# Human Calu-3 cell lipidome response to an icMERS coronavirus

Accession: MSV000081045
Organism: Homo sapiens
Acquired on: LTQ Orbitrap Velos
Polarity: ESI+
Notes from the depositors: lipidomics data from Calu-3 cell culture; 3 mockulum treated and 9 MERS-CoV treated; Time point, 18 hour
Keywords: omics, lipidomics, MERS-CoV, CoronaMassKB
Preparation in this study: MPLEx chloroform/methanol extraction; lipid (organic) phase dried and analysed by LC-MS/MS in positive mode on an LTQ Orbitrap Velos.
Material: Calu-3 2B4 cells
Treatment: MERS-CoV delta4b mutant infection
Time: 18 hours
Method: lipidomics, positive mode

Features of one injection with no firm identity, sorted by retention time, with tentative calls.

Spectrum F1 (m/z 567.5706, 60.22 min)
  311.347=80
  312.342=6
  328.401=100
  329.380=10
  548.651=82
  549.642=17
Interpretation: Ion formula probably C36H73N2O2+. What was isolated is the M+2 isotope of that ion.

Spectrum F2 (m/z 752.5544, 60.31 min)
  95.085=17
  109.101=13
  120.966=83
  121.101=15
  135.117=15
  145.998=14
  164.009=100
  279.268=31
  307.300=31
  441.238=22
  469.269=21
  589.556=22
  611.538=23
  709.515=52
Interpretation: Ion formula probably C41H80NNaO7P+. This scan alone may not settle the call. (p = 0.57).
Annotated peaks: 709.515 C39H75NaO7P+; 611.538 C39H72NaO3+; 469.269 C23H43NaO6P+; 441.238 C21H39NaO6P+; 307.300 C21H39O+; 279.268 C19H35O+; 164.009 C2H8NNaO4P+; 145.998 C2H6NNaO3P+; 135.117 C10H15+; 121.101 C9H13+; 109.101 C8H13+; 95.085 C7H11+

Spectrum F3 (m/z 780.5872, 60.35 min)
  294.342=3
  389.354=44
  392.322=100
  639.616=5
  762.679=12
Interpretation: Ion formula probably C45H83NO7P+. (p = 0.56)

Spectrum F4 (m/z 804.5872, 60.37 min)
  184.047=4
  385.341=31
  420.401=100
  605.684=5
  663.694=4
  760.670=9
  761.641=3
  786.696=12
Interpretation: Composition C47H83NO7P+; not identified further. This scan alone may not settle the call. Much of the strong signal is not assigned to this ion.

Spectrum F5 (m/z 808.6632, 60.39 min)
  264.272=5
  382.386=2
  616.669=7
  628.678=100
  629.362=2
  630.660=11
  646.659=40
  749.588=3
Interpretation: Ion C48H90NO8+, likely [M+H]+ of C48H89NO8; structure open. This scan alone may not settle the call. (p = 0.92).
Annotated peaks: 628.678 C44H86N+

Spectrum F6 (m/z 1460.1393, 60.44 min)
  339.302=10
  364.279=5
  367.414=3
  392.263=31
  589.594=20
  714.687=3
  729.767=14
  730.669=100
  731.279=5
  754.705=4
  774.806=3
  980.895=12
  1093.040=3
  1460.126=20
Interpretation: Ion formula probably C82H161N2O14P2+. This ion alone may not settle the call. Much of the strong signal is not assigned to this ion.

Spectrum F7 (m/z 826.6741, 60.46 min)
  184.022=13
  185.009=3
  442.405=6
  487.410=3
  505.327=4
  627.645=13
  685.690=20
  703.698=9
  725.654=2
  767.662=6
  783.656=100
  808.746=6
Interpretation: A weak lead: HexCer 42:1;O4, C48H93NO10, [M+H-H2O]+. This scan alone may not settle the call. (p = 0.66).
Annotated peaks: 685.690 C47H89O2+; 627.645 C44H83O+; 442.405 C30H52NO+

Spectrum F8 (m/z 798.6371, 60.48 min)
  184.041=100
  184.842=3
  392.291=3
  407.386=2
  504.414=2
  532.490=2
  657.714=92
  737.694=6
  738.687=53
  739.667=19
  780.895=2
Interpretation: Ion formula probably C46H89NO7P+. This scan alone may not settle the call. Much of the strong signal is not assigned to this ion.

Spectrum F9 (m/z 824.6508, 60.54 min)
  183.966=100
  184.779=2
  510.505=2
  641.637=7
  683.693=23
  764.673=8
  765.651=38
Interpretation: Composition C48H91NO7P+; not identified further. This scan alone may not settle the call.

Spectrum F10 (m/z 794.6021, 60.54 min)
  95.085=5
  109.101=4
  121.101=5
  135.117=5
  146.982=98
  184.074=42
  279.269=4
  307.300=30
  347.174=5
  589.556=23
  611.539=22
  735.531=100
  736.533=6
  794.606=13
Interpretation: A weak lead: PC O-36:2, C44H86NO7P, [M+Na]+. (p = 0.66).
Annotated peaks: 794.606 C44H86NNaO7P+ (precursor); 735.531 C41H77NaO7P+; 307.300 C21H39O+; 146.982 C2H5NaO4P+; 135.117 C10H15+; 121.101 C9H13+; 109.101 C8H13+; 95.085 C7H11+

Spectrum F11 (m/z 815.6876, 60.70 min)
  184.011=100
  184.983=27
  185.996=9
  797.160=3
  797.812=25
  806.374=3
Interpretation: Ion formula probably C47H94N2O6P+. What was isolated is the M+2 isotope of that ion.

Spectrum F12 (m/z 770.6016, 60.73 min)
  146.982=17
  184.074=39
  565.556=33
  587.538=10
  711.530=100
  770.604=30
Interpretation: Ion formula probably C42H86NNaO7P+. Class: Glycerophospholipids. (p = 0.81).
Annotated peaks: 770.604 C42H86NNaO7P+ (precursor); 711.530 C39H77NaO7P+; 565.556 C37H73O3+; 146.982 C2H5NaO4P+

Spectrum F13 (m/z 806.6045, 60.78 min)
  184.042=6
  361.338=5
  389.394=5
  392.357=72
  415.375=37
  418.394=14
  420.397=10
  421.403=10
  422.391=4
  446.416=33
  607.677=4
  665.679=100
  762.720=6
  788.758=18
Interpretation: Ion formula probably C47H85NO7P+. This scan alone may not settle the call.

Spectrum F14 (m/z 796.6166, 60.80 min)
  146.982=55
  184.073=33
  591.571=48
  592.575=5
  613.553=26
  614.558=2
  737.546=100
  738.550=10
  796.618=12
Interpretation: Ion formula probably C44H88NNaO7P+. Class: Glycerophospholipids. (p = 0.80).
Annotated peaks: 796.618 C44H88NNaO7P+ (precursor); 737.546 C41H79NaO7P+; 146.982 C2H5NaO4P+

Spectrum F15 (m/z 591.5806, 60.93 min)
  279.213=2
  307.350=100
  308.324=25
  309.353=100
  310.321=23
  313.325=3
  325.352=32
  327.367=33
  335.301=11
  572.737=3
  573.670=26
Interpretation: Ion formula probably C38H75N2O2+.

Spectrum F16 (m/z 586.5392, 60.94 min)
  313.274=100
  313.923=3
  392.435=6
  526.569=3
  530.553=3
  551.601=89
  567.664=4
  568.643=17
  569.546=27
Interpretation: Ion formula probably C35H72NO5+.

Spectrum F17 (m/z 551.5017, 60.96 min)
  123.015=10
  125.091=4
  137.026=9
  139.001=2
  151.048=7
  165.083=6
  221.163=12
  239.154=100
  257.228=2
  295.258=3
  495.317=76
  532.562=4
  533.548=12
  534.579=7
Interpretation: Composition C35H67O4+; not identified further. This scan alone may not settle the call. Much of the strong signal is not assigned to this ion.

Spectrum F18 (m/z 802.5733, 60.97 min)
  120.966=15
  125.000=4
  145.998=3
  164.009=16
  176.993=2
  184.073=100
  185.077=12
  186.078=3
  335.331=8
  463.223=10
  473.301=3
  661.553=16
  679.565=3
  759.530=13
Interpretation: Ion formula probably C45H82NNaO7P+. This ion alone may not settle the call. (p = 0.59).
Annotated peaks: 759.530 C43H77NaO7P+; 661.553 C43H74NaO3+; 463.223 C23H37NaO6P+; 335.331 C23H43O+; 164.009 C2H8NNaO4P+

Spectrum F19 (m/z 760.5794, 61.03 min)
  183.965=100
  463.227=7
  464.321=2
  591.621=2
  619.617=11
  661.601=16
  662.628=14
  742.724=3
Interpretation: Ion formula probably C42H83NO8P+. This scan alone may not settle the call.

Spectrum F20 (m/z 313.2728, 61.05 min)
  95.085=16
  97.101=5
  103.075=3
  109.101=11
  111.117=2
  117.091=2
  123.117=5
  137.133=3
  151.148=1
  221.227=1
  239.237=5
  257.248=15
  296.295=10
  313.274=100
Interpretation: Probably MG 16:0, C19H38O4, as [M+H-H2O]+. (p = 0.73).
Annotated peaks: 313.274 C19H37O3+ (precursor); 257.248 C16H33O2+; 239.237 C16H31O+; 221.227 C16H29+; 151.148 C11H19+; 137.133 C10H17+; 123.117 C9H15+; 117.091 C6H13O2+; 111.117 C8H15+; 109.101 C8H13+; 103.075 C5H11O2+; 97.101 C7H13+; 95.085 C7H11+

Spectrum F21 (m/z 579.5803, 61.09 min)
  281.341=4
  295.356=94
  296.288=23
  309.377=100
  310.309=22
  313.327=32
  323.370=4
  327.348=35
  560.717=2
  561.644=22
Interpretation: Composition C37H75N2O2+; not identified further. This scan alone may not settle the call. Much of the strong signal is not assigned to this ion.

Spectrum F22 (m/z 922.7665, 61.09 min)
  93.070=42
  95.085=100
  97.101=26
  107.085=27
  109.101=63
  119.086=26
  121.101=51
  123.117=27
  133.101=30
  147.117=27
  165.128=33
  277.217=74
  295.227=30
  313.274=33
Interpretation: Ion formula probably C55H104NO9+.
Annotated peaks: 313.274 C19H37O3+; 295.227 C18H31O3+; 277.217 C18H29O2+; 165.128 C11H17O+; 147.117 C11H15+; 133.101 C10H13+; 123.117 C9H15+; 121.101 C9H13+; 119.086 C9H11+; 109.101 C8H13+; 107.085 C8H11+; 97.101 C7H13+; 95.085 C7H11+; 93.070 C7H9+

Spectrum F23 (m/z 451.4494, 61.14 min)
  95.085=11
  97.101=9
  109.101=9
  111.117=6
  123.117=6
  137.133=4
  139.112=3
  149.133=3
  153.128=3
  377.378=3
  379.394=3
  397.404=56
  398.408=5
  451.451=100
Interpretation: Ion formula probably C30H59O2+. This ion alone may not settle the call. (p = 0.60).
Annotated peaks: 451.451 C30H59O2+ (precursor); 397.404 C26H53O2+; 379.394 C26H51O+; 377.378 C26H49O+; 153.128 C10H17O+; 149.133 C11H17+; 139.112 C9H15O+; 137.133 C10H17+; 123.117 C9H15+; 111.117 C8H15+; 109.101 C8H13+; 97.101 C7H13+; 95.085 C7H11+

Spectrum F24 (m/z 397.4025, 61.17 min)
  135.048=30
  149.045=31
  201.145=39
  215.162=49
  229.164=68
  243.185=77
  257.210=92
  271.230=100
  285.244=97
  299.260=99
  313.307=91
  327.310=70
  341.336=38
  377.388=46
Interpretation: Ion formula probably C26H53O2+. Much of the strong signal is not assigned to this ion.

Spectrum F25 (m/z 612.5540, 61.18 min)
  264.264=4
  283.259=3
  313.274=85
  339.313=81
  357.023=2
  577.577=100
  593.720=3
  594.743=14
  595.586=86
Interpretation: Ion formula probably C37H74NO5+. This scan alone may not settle the call. Much of the strong signal is not assigned to this ion.

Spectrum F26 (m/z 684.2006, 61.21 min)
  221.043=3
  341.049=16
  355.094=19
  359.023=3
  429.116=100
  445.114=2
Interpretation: Reads as siloxane background ion. This scan alone may not settle the call. (p = 0.93)

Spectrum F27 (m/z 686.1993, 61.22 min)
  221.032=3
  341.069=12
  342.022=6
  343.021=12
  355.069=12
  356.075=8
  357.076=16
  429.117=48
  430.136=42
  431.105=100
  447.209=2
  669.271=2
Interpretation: Reads as siloxane background ion. This scan alone may not settle the call. (p = 0.93)

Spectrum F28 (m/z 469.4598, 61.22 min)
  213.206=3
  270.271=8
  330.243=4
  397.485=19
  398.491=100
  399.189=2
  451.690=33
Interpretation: Ion formula probably C30H61O3+. This scan alone may not settle the call. Much of the strong signal is not assigned to this ion.

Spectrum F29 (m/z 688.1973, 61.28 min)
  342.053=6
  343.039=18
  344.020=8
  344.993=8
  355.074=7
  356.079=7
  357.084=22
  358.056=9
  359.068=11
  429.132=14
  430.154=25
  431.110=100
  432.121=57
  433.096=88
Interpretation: Ranked ion formulas (unconfirmed): C34H35NNaO13+, score 0.14. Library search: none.
